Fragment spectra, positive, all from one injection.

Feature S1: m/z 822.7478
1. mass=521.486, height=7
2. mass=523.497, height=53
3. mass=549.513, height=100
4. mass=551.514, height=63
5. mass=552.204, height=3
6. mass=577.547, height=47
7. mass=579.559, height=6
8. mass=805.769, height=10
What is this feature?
Tentative composition C51H100NO6+. Eluted at 68.6 min.
Annotated peaks: m/z 577.547 C38H73O3+ | m/z 521.486 C34H65O3+

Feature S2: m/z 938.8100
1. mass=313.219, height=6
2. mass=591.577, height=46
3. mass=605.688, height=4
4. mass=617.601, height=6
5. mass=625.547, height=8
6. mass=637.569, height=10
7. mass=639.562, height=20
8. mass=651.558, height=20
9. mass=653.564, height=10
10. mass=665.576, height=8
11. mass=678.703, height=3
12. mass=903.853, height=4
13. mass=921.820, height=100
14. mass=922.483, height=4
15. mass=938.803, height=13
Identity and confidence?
Tentative composition C60H108NO6+. Eluted at 68.2 min.

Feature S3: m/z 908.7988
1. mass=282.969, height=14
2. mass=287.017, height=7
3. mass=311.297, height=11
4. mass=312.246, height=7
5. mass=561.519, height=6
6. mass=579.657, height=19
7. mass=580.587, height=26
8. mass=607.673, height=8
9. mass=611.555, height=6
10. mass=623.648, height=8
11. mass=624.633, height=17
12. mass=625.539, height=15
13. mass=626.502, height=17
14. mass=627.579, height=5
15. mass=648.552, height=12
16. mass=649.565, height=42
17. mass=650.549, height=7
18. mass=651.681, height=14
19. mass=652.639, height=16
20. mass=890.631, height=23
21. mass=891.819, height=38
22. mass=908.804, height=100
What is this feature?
Tentative composition C59H106NO5+. A better scan would help confirm this. Eluted at 68.4 min.
Annotated peaks: m/z 908.804 C59H106NO5+ (precursor) | m/z 652.639 C45H82NO+ | m/z 651.681 C47H87+ | m/z 650.549 C43H72NO3+ | m/z 648.552 C40H74NO5+ | m/z 623.648 C45H83+ | m/z 611.555 C38H75O5+ | m/z 607.673 C42H87O+ | m/z 561.519 C37H69O3+

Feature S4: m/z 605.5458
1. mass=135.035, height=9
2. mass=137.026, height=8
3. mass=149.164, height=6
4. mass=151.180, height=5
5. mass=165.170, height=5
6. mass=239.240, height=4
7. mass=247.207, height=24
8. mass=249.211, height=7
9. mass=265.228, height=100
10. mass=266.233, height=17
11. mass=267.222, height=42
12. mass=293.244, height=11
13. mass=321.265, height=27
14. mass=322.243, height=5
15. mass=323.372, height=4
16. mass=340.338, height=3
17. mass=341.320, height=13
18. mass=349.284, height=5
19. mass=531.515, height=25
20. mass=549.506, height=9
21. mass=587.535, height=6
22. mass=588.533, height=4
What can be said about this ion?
Tentative composition C39H73O4+. A better scan would help confirm this. Eluted at 68.1 min.

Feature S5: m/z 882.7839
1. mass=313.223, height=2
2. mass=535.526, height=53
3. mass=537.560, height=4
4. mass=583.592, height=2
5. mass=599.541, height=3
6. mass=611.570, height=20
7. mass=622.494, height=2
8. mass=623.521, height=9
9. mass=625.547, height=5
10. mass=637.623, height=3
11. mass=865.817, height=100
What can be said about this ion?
Tentative composition C57H104NO5+. A better scan would help confirm this. Some main peaks are unassigned, so the spectrum may be mixed. Eluted at 68.2 min.

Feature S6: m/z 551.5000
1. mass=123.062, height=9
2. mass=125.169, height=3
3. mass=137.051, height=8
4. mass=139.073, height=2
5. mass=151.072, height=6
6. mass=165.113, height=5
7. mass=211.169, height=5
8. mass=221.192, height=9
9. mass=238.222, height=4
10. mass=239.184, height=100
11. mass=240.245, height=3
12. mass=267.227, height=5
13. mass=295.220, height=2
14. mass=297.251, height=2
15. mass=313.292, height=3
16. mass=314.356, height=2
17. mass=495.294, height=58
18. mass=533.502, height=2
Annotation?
Ion formula C35H67O4+; adduct and structure open. A better scan would help confirm this. Eluted at 68.0 min.

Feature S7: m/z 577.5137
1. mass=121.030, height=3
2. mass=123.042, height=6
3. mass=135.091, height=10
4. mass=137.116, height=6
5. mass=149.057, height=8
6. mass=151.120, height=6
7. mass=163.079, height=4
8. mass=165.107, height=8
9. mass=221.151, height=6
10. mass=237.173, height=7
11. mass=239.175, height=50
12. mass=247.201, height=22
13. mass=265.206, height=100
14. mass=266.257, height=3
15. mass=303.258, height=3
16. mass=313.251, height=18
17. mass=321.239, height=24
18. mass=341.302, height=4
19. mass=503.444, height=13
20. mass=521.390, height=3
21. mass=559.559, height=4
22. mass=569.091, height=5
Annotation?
Tentative composition C37H69O4+. A better scan would help confirm this. Eluted at 68.6 min.

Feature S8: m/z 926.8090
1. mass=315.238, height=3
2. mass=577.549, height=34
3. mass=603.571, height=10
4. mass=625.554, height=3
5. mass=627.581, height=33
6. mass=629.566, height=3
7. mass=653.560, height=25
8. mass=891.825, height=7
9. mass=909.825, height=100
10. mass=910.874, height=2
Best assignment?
Tentative composition C59H108NO6+. Some main peaks are unassigned, so the spectrum may be mixed. Eluted at 68.3 min.

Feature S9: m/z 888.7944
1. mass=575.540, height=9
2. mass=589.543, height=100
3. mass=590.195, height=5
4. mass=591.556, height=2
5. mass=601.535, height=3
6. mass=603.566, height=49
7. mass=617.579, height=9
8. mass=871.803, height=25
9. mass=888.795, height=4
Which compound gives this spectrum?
Tentative composition C56H106NO6+. A better scan would help confirm this. Eluted at 68.0 min.
Annotated peaks: m/z 888.795 C56H106NO6+ (precursor) | m/z 617.579 C41H77O3+ | m/z 603.566 C40H75O3+ | m/z 589.543 C35H73O6+ | m/z 575.540 C38H71O3+

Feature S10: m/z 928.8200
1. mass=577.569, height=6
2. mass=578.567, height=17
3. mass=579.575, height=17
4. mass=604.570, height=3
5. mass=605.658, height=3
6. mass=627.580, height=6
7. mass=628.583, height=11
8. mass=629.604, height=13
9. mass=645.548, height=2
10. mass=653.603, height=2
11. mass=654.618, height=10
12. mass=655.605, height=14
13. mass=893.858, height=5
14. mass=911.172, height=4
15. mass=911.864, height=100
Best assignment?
Tentative composition C59H108NO6+. The selected precursor is its M+2 isotope peak. Eluted at 68.4 min.

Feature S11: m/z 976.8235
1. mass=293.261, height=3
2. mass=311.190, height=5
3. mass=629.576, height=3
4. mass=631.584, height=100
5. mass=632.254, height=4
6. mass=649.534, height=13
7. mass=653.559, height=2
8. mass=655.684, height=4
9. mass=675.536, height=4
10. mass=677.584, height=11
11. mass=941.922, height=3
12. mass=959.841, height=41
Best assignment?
Tentative composition C63H110NO6+. Eluted at 68.2 min.
Annotated peaks: m/z 677.584 C46H77O3+ | m/z 649.534 C40H73O6+

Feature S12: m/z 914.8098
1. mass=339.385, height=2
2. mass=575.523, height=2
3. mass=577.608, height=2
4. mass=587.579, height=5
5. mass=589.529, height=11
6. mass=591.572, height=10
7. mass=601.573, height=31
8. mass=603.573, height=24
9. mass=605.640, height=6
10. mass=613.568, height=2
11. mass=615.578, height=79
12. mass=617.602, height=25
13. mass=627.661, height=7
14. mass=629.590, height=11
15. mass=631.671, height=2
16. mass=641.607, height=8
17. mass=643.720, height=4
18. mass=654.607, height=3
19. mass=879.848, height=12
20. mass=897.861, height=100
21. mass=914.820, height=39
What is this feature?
Tentative composition C58H108NO6+. Eluted at 68.5 min.
Annotated peaks: m/z 914.820 C58H108NO6+ (precursor) | m/z 641.607 C40H81O5+ | m/z 603.573 C40H75O3+ | m/z 601.573 C37H77O5+ | m/z 591.572 C39H75O3+ | m/z 587.579 C40H75O2+

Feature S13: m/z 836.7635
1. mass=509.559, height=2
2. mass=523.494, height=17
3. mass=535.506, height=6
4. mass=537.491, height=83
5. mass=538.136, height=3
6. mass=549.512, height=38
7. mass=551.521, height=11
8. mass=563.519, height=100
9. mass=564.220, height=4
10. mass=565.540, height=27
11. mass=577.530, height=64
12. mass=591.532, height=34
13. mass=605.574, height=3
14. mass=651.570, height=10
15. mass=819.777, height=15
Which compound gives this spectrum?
Tentative composition C52H102NO6+. A better scan would help confirm this. Eluted at 68.2 min.
Annotated peaks: m/z 591.532 C38H71O4+ | m/z 537.491 C34H65O4+ | m/z 535.506 C35H67O3+

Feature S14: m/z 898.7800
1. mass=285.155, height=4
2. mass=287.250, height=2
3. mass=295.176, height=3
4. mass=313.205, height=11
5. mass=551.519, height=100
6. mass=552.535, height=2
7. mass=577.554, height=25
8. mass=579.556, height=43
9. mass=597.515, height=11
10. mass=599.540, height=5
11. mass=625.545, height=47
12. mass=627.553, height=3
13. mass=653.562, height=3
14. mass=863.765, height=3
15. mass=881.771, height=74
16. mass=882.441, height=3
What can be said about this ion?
Tentative composition C57H104NO6+. Likely class: Glycerolipids. A better scan would help confirm this. Eluted at 68.1 min.
Annotated peaks: m/z 625.545 C42H73O3+ | m/z 599.540 C40H71O3+ | m/z 597.515 C40H69O3+ | m/z 577.554 C38H73O3+ | m/z 551.519 C39H67O+

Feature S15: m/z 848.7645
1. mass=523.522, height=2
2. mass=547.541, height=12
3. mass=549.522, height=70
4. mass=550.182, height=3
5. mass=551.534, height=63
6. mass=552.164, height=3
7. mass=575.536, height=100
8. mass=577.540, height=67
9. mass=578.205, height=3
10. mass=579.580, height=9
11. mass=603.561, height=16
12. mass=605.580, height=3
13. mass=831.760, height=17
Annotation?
Tentative composition C53H102NO6+. Likely class: Glycerolipids. Eluted at 68.4 min.
Annotated peaks: m/z 603.561 C40H75O3+ | m/z 575.536 C38H71O3+ | m/z 551.534 C36H71O3+ | m/z 549.522 C36H69O3+ | m/z 547.541 C37H71O2+

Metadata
Species: Homo sapiens
MS platform: LTQ Orbitrap Velos
Preparation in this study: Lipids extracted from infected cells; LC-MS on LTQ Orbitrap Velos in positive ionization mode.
Treatment: icSARS-CoV delta ORF6 mutant infection
Material: cells
Strain: 2B4
Time: 36 h post-infection
Dose: MOI 5
Method: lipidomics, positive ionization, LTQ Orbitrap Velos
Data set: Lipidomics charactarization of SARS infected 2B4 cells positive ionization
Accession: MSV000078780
